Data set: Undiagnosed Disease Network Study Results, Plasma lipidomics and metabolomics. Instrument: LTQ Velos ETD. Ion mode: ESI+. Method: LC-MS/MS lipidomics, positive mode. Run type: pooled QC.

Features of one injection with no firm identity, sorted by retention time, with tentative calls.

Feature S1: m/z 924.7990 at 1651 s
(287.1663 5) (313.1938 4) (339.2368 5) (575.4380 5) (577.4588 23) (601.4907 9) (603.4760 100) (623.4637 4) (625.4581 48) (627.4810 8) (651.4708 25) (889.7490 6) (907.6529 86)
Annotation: The ion is C59H106NO6+. This scan alone may not settle the call. Some main peaks are unassigned, so the spectrum may be mixed.

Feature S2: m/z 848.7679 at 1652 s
(549.4731 100)(C34H63NO4+•) (550.3714 10) (575.5275 71)(C37H69NO3+•) (576.5811 9) (577.4493 49) (578.3845 5) (603.4573 21) (831.6274 14)
Annotation: Tentative composition C53H102NO6+.

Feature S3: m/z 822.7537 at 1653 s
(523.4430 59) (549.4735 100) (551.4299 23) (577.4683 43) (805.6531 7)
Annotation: Tentative composition C51H100NO6+. This scan alone may not settle the call. Some main peaks are unassigned, so the spectrum may be mixed.
